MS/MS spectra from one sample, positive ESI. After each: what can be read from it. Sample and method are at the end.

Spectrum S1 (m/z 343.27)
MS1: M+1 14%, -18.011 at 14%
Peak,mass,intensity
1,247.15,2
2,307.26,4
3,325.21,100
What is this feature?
Tentative composition C20H39O2S+. This spectrum alone may not be enough to confirm it. Eluted at 70.9 min. CE 35.

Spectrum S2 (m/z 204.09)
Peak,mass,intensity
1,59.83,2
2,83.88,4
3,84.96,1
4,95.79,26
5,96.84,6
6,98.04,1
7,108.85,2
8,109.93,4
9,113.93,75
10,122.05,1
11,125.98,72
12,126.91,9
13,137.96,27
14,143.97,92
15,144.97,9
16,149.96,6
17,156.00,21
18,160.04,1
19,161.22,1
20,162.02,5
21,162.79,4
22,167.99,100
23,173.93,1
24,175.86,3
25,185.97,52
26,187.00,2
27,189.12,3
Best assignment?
Tentative composition C8H14NO5+. This spectrum alone may not be enough to confirm it. Eluted at 69.2 min. CE 35.

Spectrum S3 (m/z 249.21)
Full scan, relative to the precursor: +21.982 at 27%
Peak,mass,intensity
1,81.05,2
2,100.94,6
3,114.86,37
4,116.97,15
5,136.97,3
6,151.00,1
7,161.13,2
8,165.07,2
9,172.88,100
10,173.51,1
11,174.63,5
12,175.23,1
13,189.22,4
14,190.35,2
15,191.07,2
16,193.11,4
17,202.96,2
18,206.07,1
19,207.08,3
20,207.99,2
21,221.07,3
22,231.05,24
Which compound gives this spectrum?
Tentative composition C13H29O4+. This spectrum alone may not be enough to confirm it. Eluted at 67.7 min. CE 35.

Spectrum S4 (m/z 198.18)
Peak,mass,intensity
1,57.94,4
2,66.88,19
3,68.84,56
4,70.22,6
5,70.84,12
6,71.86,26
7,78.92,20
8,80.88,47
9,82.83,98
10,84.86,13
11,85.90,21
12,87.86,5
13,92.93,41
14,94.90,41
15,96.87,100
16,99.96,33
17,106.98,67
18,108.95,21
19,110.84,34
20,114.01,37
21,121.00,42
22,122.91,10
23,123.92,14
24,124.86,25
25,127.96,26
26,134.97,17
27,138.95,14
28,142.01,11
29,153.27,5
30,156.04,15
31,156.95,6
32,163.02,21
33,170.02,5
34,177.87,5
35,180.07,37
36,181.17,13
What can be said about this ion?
Tentative composition C12H24NO+. This spectrum alone may not be enough to confirm it. Eluted at 70.6 min. CE 35.

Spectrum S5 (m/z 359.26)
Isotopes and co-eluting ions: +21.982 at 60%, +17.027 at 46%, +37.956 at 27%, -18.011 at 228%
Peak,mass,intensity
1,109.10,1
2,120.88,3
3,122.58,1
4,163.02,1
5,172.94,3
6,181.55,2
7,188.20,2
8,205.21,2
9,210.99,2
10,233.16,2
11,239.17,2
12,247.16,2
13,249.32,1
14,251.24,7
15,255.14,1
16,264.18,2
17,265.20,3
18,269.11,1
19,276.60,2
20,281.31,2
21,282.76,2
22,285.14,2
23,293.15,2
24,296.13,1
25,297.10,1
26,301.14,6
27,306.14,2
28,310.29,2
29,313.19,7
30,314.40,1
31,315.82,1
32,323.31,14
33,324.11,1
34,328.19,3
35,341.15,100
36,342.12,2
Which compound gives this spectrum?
Tentative composition C23H35O3+. This spectrum alone may not be enough to confirm it. Eluted at 70.0 min. CE 35.

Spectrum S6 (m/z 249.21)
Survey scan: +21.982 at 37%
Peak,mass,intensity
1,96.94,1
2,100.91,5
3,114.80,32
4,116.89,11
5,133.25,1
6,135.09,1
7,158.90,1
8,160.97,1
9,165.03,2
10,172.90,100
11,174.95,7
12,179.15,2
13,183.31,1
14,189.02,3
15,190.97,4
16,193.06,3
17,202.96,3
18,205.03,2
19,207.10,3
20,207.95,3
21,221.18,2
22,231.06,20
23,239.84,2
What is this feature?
Tentative composition C13H29O4+. This spectrum alone may not be enough to confirm it. Eluted at 68.9 min. CE 35.

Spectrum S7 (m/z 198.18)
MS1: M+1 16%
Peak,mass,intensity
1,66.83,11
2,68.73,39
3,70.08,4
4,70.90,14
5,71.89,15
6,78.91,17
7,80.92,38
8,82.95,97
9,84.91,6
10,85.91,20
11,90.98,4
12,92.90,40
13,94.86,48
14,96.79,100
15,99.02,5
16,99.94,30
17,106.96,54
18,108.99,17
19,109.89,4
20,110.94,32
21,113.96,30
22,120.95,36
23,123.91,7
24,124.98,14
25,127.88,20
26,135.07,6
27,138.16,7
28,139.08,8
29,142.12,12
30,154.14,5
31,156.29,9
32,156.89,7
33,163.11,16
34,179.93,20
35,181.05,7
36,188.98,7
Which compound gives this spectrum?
Tentative composition C12H24NO+. This spectrum alone may not be enough to confirm it. Eluted at 69.6 min. CE 35.

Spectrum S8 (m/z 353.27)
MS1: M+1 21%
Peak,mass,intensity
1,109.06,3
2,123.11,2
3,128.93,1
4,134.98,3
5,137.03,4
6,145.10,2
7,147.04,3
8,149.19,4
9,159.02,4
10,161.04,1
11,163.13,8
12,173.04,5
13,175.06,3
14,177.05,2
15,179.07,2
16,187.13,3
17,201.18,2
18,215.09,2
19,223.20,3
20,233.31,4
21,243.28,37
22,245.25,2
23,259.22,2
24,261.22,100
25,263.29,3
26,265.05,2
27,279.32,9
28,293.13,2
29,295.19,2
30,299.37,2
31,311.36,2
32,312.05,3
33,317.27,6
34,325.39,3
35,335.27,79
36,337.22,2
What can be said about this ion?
Tentative composition C21H37O4+. This spectrum alone may not be enough to confirm it. Eluted at 67.5 min. CE 35.

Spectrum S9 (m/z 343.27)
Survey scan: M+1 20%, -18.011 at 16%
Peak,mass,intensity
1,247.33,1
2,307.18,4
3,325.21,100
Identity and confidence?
Tentative composition C20H39O2S+. This spectrum alone may not be enough to confirm it. Eluted at 68.0 min. CE 35.

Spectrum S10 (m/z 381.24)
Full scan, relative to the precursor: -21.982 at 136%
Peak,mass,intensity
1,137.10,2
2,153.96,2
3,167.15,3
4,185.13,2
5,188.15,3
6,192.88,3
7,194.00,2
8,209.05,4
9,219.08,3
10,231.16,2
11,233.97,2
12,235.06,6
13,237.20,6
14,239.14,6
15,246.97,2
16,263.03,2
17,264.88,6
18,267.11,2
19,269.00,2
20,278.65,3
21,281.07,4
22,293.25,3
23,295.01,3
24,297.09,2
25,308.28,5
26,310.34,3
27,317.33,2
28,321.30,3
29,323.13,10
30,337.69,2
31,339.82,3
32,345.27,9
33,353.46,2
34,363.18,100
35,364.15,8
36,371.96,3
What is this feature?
Tentative composition C25H33O3+. This spectrum alone may not be enough to confirm it. Eluted at 68.1 min. CE 35.

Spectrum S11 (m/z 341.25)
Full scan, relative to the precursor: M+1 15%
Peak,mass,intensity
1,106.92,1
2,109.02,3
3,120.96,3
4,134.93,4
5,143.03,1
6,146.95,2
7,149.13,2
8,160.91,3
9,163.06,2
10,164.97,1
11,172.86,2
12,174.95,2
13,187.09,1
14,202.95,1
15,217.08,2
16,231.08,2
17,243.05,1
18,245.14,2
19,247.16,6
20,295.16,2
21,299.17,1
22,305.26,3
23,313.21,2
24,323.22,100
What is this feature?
Tentative composition C23H33O2+. This spectrum alone may not be enough to confirm it. Eluted at 69.5 min. CE 35.

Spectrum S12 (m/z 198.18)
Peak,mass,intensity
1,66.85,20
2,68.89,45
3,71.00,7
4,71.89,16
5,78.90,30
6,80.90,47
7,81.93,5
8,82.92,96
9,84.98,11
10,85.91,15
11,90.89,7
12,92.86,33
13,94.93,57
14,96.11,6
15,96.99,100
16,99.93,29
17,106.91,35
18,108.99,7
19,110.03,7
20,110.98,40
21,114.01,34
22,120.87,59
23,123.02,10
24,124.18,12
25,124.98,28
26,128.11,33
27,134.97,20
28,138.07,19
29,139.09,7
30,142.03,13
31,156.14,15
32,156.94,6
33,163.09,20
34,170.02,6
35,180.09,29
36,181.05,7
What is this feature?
Tentative composition C12H24NO+. This spectrum alone may not be enough to confirm it. Eluted at 67.2 min. CE 35.

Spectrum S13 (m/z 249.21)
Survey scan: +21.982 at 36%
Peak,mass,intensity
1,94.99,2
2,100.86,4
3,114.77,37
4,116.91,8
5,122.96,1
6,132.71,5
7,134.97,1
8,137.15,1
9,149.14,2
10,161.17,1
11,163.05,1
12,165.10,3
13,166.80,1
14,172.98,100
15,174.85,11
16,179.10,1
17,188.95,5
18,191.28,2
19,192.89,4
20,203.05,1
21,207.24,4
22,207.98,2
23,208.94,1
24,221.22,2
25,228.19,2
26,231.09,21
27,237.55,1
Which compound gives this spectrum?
Tentative composition C13H29O4+. This spectrum alone may not be enough to confirm it. Eluted at 69.2 min. CE 35.

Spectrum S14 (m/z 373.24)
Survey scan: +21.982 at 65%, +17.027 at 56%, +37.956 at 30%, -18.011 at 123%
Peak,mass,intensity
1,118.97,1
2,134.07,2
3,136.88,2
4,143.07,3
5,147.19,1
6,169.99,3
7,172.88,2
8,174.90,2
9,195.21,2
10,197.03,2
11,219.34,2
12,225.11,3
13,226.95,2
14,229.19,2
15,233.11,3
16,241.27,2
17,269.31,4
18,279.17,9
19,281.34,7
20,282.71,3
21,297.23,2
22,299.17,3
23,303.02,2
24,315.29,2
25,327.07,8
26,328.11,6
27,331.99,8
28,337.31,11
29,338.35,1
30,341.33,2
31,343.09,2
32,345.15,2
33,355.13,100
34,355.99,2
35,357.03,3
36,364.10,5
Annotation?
Tentative composition C23H33O4+. This spectrum alone may not be enough to confirm it. Eluted at 70.0 min. CE 35.

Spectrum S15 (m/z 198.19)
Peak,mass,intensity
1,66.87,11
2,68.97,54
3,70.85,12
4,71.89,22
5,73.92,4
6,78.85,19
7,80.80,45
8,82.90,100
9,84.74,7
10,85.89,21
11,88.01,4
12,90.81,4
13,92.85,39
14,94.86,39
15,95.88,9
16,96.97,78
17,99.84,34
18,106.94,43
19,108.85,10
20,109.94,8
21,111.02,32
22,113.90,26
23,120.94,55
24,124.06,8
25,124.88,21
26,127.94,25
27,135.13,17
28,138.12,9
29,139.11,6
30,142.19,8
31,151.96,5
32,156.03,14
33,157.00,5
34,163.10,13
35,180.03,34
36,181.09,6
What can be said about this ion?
Tentative composition C12H24NO+. This spectrum alone may not be enough to confirm it. Eluted at 70.0 min. CE 35.

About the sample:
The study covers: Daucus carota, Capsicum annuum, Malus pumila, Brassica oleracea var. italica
Instrument: LTQ-FT (Thermo Fisher Scientific)
Run details: tissue: fruit; organism: Cucurbita maxima; isolate: KDRI2022_SE62_KP014
Project: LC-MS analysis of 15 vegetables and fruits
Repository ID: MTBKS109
